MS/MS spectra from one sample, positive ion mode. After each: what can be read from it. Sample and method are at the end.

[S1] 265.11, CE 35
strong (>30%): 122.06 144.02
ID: Ion formula probably C12H17N4OS+. This spectrum alone may not be enough to confirm it. It comes off at 6.4 min.

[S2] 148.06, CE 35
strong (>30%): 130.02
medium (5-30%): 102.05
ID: Ion formula probably C5H10NO4+. This spectrum alone may not be enough to confirm it. It comes off at 6.4 min.

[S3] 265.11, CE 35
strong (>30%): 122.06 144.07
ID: Ion formula probably C12H17N4OS+. This spectrum alone may not be enough to confirm it. It comes off at 6.4 min.

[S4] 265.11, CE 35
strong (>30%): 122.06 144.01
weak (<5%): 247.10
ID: Tentatively Thiamine, Cc1ncc(C[n+]2csc(CCO)c2C)c(N)n1 (C12H17N4OS, [M]+). This spectrum alone may not be enough to confirm it. It comes off at 6.4 min.
Chance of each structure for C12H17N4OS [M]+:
Thiamine, Cc1ncc(C[n+]2csc(CCO)c2C)c(N)n1 (50%)
Cc1ncc(C[n+]2csc(C)c2CCO)c(N)n1 (4%)
other (46%)

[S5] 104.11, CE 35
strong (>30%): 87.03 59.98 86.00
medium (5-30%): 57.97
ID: Ion formula probably C5H14NO+. This spectrum alone may not be enough to confirm it. It comes off at 6.4 min.

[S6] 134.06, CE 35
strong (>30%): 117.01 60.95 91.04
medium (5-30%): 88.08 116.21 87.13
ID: Ion formula probably C3H8N3O3+. This spectrum alone may not be enough to confirm it. It comes off at 6.5 min.

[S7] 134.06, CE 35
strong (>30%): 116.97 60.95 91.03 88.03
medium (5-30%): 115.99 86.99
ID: Ion formula probably C3H8N3O3+. This spectrum alone may not be enough to confirm it. It comes off at 6.5 min.

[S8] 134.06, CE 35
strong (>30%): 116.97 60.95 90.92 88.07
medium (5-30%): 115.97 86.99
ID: Ion formula probably C3H8N3O3+. This spectrum alone may not be enough to confirm it. It comes off at 6.6 min.

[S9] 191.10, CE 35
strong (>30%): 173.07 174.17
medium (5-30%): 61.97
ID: Ion formula probably C7H15N2O4+. This spectrum alone may not be enough to confirm it. It comes off at 6.7 min.

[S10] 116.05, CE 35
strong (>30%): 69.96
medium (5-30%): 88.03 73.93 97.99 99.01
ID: Ion formula probably C3H6N3O2+. This spectrum alone may not be enough to confirm it. It comes off at 6.8 min.

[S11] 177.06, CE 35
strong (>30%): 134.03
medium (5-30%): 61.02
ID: Ion formula probably C4H9N4O4+. This spectrum alone may not be enough to confirm it. It comes off at 6.8 min.
Chance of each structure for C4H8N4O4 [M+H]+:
Allantoic acid, NC(=O)NC(NC(N)=O)C(=O)O (49%)
other (51%)

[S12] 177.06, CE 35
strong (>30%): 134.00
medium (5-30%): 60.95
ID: Ion formula probably C4H9N4O4+. This spectrum alone may not be enough to confirm it. It comes off at 6.8 min.

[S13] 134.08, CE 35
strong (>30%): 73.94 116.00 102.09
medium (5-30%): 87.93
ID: Ion formula probably C5H12NO3+. This spectrum alone may not be enough to confirm it. It comes off at 7.0 min.

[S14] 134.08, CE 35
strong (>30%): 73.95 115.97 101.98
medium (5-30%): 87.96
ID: Ion formula probably C5H12NO3+. This spectrum alone may not be enough to confirm it. It comes off at 7.0 min.

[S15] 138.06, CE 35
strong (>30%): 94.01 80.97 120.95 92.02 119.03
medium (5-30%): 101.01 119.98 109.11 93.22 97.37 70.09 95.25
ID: Ion formula probably C7H8NO2+. This spectrum alone may not be enough to confirm it. It comes off at 7.0 min.

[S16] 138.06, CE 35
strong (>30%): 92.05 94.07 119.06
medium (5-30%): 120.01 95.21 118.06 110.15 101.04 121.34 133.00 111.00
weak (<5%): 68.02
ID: Ion formula probably C7H8NO2+. This spectrum alone may not be enough to confirm it. It comes off at 7.1 min.

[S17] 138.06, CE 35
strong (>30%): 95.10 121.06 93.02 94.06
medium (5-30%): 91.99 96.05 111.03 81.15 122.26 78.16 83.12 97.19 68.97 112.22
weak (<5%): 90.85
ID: Ion formula probably C7H8NO2+. This spectrum alone may not be enough to confirm it. It comes off at 7.1 min.

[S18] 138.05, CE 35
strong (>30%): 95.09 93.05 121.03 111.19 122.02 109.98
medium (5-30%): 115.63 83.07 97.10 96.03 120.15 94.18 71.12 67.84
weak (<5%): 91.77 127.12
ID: Ion formula probably C7H8NO2+. This spectrum alone may not be enough to confirm it. It comes off at 7.1 min.

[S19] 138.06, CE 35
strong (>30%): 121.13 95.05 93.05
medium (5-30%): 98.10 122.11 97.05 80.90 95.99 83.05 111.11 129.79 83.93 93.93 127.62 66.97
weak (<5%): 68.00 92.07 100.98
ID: Ion formula probably C7H8NO2+. This spectrum alone may not be enough to confirm it. It comes off at 7.2 min.

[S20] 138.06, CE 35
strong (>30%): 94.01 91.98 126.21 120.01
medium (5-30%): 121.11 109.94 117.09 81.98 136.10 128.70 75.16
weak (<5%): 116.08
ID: Ion formula probably C7H8NO2+. This spectrum alone may not be enough to confirm it. It comes off at 7.2 min.

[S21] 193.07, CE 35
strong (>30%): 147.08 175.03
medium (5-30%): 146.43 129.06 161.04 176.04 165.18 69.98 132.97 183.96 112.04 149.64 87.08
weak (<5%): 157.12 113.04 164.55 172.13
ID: Ion formula probably C7H13O6+. This spectrum alone may not be enough to confirm it. It comes off at 7.2 min.

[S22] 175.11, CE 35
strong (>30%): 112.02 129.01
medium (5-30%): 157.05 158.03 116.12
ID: Ion formula probably C7H15N2O3+. This spectrum alone may not be enough to confirm it. It comes off at 7.3 min.

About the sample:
Listed for the study as a whole: Medicago truncatula, blank sample
Acquired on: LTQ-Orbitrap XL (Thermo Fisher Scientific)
Sample metadata: tissue: shoot; treatment: Unlabeled; organism: Medicago truncatula; cultivar: Jemalong A17
Study: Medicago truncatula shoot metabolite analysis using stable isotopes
